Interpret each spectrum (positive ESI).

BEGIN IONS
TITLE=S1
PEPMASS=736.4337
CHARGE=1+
83.049 6 C5H7O+
87.044 35 C4H7O2+
89.060 100 C4H9O2+
99.044 25 C5H7O2+
111.044 15 C6H7O2+
113.060 4 C6H9O2+
125.060 6 C7H9O2+
129.055 5 C6H9O3+
131.070 7 C6H11O3+
133.086 65
137.060 5 C8H9O2+
155.071 18 C8H11O3+
173.081 7 C8H13O4+
177.112 15 C8H17O4+
199.097 4 C10H15O4+
719.411 7
END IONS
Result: Ion C32H66NO17+, likely [M+NH4]+ of C32H62O17; structure open. RT = 4.8 min.
Structure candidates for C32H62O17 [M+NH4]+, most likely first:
OCCOCCOCCOCCOCCOCCOCCOC1COC2C(OCCOCCOCCOCCOCCOCCO)COC12 (in silico), p=12%
none of these, p=88%

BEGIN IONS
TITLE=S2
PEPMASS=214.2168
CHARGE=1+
81.070 40 C6H9+
83.086 16 C6H11+
95.086 58 C7H11+
97.101 14 C7H13+
102.092 4 C5H12NO+
108.089 4
109.065 4
109.101 78 C8H13+
123.117 96
126.092 8
137.133 25 C10H17+ loss of C3H11NO
154.123 6
178.167 5
179.180 45 C13H23+ loss of H2O + NH3
182.118 21
196.098 6
196.133 13
196.206 53 C13H26N+ loss of H2O
214.217 100 C13H28NO+ precursor
END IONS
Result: The ion is C13H28NO+. RT = 4.6 min

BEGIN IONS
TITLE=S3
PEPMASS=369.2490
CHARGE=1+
81.070 12 C6H9+
83.049 87 C5H7O+
85.065 8 C5H9O+
87.044 40 C4H7O2+
89.060 100 C4H9O2+
93.070 7 C7H9+
95.049 7 C6H7O+
99.044 22 C5H7O2+
101.060 18 C5H9O2+
103.076 11 C5H11O2+
107.086 6 C8H11+
109.065 8 C7H9O+
111.044 11 C6H7O2+
111.081 5 C7H11O+
117.055 12 C5H9O3+
117.091 5 C6H13O2+
123.080 5 C8H11O+
125.060 6 C7H9O2+
127.076 28 C7H11O2+
129.091 11 C7H13O2+
133.086 38
141.091 19 C8H13O2+
155.070 7 C8H11O3+
159.102 11 C8H15O3+
161.097 5 C11H13O+
164.071 5
173.096 5 C12H13O+
177.113 19 C8H17O4+
203.107 5
235.155 5 C11H23O5+
245.118 6
259.134 5
287.128 7
333.134 8
351.145 9
369.244 13
END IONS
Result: Best ion formula, uncertain: C17H37O8+. Another ion of the same compound would help confirm this. RT = 4.8 min

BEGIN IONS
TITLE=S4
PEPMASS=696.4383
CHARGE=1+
87.044 16 C4H7O2+
89.060 100 C4H9O2+ (*CCOCCO)
131.070 5 C6H11O3+
133.086 61
177.112 16 C8H17O4+ (*CCOCCOCCOCCO)
END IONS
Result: Likely HO-PEG15-OH, OCCOCCOCCOCCOCCOCCOCCOCCOCCOCCOCCOCCOCCOCCOCCO (C30H62O16, [M+NH4]+). RT = 4.9 min.
Structure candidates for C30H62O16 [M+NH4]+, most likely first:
HO-PEG15-OH, OCCOCCOCCOCCOCCOCCOCCOCCOCCOCCOCCOCCOCCOCCOCCO, p=89%
none of these, p=11%

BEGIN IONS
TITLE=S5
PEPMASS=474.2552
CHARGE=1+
87.044 5 C4H7O2+
89.060 5 C4H9O2+
103.039 54 C4H7O3+
103.075 7 C5H11O2+
117.055 100 C5H9O3+ (*CCOCC(=O)OC)
133.086 4
147.065 5 C6H11O4+
161.081 10 C7H13O4+ (*CCOCCOCC(=O)OC)
END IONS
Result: Likely COC(=O)COCCOCCOCCOCCOCCOCCOCCOCC(=O)O (C19H36O12, [M+NH4]+). RT = 4.6 min.
Structure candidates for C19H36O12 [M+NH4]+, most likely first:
COC(=O)COCCOCCOCCOCCOCCOCCOCCOCC(=O)O, p=72%
none of these, p=28%

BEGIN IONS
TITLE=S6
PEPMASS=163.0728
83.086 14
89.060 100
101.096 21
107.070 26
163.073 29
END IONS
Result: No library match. No confident formula. By mass alone: 107.070 C4H11O3+, 89.060 C4H9O2+, 83.086 C6H11+. RT = 4.9 min

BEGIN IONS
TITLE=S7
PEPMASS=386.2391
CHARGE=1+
89.060 11 C4H9O2+
103.076 47 C5H11O2+
117.055 100 C5H9O3+
133.086 5
147.102 19 C7H15O3+
161.081 11 C7H13O4+
386.240 8 C16H36NO9+ precursor
END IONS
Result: [M+NH4]+ of C16H32O9; best candidate, uncertain: COCCOCCOCCOCCOCCOCCOCC(=O)OC. Likely class: Carboxylic acids and derivatives. RT = 4.8 min.
Structure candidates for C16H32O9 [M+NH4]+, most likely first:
COCCOCCOCCOCCOCCOCCOCC(=O)OC, p=68%
COCCOCCOCCOCCOCCOCCOCCC(=O)O, p=3%
none of these, p=29%

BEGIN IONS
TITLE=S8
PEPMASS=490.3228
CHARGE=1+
87.044 8 C4H7O2+
89.060 91 C4H9O2+
103.076 100 C5H11O2+ (*CCOCCOC)
133.086 58
147.102 38 C7H15O3+ (*CCOCCOCCOC)
177.112 17 C8H17O4+
473.296 12 C21H45O11+ loss of NH3
END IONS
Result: Likely COCCOCCOCCOCCOCCOCCOCCOCCOCCOCCO (C21H44O11, [M+NH4]+). Likely class: Organooxygen compounds. RT = 4.6 min.
Structure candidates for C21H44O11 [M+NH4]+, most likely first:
COCCOCCOCCOCCOCCOCCOCCOCCOCCOCCO, p=75%
none of these, p=25%

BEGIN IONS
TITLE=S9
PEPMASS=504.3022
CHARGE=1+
87.044 5 C4H7O2+
89.060 36 C4H9O2+ (*CCOCCO)
103.039 5 C4H7O3+
103.075 4 C5H11O2+
117.055 100 C5H9O3+
133.086 25
161.081 11 C7H13O4+
177.112 7 C8H17O4+ (*CCOCCOCCOCCO)
END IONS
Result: Likely COC(=O)COCCOCCOCCOCCOCCOCCOCCOCCOCCO (C21H42O12, [M+NH4]+). RT = 4.7 min.
Structure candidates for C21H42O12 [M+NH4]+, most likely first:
COC(=O)COCCOCCOCCOCCOCCOCCOCCOCCOCCO, p=78%
none of these, p=22%

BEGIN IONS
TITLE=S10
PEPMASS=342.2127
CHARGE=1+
89.060 12 C4H9O2+
103.076 56 C5H11O2+
117.055 100 C5H9O3+
133.086 19
147.102 16 C7H15O3+
161.081 10 C7H13O4+
END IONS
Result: [M+NH4]+ of C14H28O8; best candidate, uncertain: COCCOCCOCCOCCOCCOCC(=O)OC. Likely class: Carboxylic acids and derivatives. RT = 4.6 min.
Structure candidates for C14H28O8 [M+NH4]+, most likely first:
COCCOCCOCCOCCOCCOCC(=O)OC, p=62%
none of these, p=38%

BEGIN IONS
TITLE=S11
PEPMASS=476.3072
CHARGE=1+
87.044 100 C4H7O2+
89.060 21 C4H9O2+ (*CCOCCO)
95.049 5 C6H7O+
113.060 16 C6H9O2+
131.070 17 C6H11O3+
133.086 11
175.097 5 C8H15O4+
177.112 4 C8H17O4+ (*CCOCCOCCOCCO)
219.123 5 C10H19O5+
END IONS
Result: Likely decaethylene glycol, OCCOCCOCCOCCOCCOCCOCCOCCOCCOCCO (C20H42O11, [M+NH4]+). Likely class: Organooxygen compounds. RT = 4.7 min.
Structure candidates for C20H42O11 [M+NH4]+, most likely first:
decaethylene glycol, OCCOCCOCCOCCOCCOCCOCCOCCOCCOCCO, p=73%
COC(COCCOCCOCCOCCOCCOCCOCCOCCO)OC, p=3%
none of these, p=24%

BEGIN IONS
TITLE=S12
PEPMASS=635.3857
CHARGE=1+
87.044 16 C4H7O2+
89.060 100 C4H9O2+ (*CCOCCO)
131.071 4 C6H11O3+
133.086 57
177.112 12 C8H17O4+ (*CCOCCOCCOCCO)
END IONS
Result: Likely HO-PEG14-OH, OCCOCCOCCOCCOCCOCCOCCOCCOCCOCCOCCOCCOCCOCCO (C28H58O15, [M+H]+). Likely class: Organooxygen compounds. RT = 4.7 min.
Structure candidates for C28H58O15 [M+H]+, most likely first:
HO-PEG14-OH, OCCOCCOCCOCCOCCOCCOCCOCCOCCOCCOCCOCCOCCOCCO, p=83%
none of these, p=17%

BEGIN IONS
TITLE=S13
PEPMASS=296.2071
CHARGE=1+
84.081 5
89.060 7 C4H9O2+
93.070 5 C7H9+
99.081 10 C6H11O+
101.060 4 C5H9O2+
103.076 16 C5H11O2+
107.049 4 C7H7O+
112.076 17
114.092 25
115.076 11 C6H11O2+
117.055 40 C5H9O3+
117.091 100 C6H13O2+
121.065 7 C8H9O+
131.070 46 C6H11O3+
149.081 6 C6H13O4+
162.055 9
175.133 22 C9H19O3+
190.050 31
203.091 6
218.083 4
232.099 6
232.132 6
233.119 6
233.175 9 C12H25O4+ loss of CH5NO2
236.128 6
250.109 8
250.142 9
251.149 5 C11H23O6+ loss of C2H7N
251.186 92 C12H27O5+ loss of CH3NO
260.130 7
260.165 5
261.113 9
278.104 9
278.140 24
278.176 21
279.124 6
END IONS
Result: Best ion formula, uncertain: C13H30NO6+. RT = 4.7 min

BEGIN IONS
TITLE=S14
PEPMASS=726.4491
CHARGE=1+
87.044 17 C4H7O2+
89.060 100 C4H9O2+
101.060 13 C5H9O2+
131.070 4 C6H11O3+
133.086 80
145.086 8 C7H13O3+
177.112 24 C8H17O4+
END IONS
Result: Ion C31H68NO17+, likely [M+NH4]+ of C31H64O17; structure open. Likely class: Glycerolipids. RT = 4.7 min.
Structure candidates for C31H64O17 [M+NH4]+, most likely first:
OCCOCCOCCOCCOCCOCCOCCOCC(O)COCCOCCOCCOCCOCCOCCOCCO (in silico), p=7%
OCCOCCOCCOCCOCCOCCOCCOCCOCC(O)COCCOCCOCCOCCOCCOCCO (in silico), p=3%
none of these, p=90%

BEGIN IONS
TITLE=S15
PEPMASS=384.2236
83.049 8 C5H7O+
87.044 9 C4H7O2+
89.060 44 C4H9O2+
101.060 13 C5H9O2+
103.039 6 C4H7O3+
103.076 5 C5H11O2+
109.065 4 C7H9O+
115.076 15 C6H11O2+
117.055 100 C5H9O3+
127.076 6 C7H11O2+
133.086 24
159.065 4 C7H11O4+
161.081 8 C7H13O4+
177.113 6 C8H17O4+
303.123 8
321.134 6
331.118 5
331.155 5
349.128 10
349.166 5
367.138 6
384.224 72 C16H34NO9+ precursor
END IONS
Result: Best ion formula, uncertain: C16H34NO9+. RT = 4.7 min

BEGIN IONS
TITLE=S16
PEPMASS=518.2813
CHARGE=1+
87.044 6 C4H7O2+
89.060 6 C4H9O2+
103.039 56 C4H7O3+
103.075 6 C5H11O2+
117.055 100 C5H9O3+
133.086 5
147.065 6 C6H11O4+
161.081 11 C7H13O4+
END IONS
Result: [M+NH4]+ of C21H40O13; best candidate, uncertain: COC(=O)COCCOCCOCCOCCOCCOCCOCCOCCOCC(=O)O. Likely class: Carboxylic acids and derivatives. RT = 4.8 min.
Structure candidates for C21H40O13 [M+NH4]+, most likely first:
COC(=O)COCCOCCOCCOCCOCCOCCOCCOCCOCC(=O)O, p=67%
none of these, p=33%

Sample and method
Source given for the study: environmental samples
Acquired on: Q Exactive
Study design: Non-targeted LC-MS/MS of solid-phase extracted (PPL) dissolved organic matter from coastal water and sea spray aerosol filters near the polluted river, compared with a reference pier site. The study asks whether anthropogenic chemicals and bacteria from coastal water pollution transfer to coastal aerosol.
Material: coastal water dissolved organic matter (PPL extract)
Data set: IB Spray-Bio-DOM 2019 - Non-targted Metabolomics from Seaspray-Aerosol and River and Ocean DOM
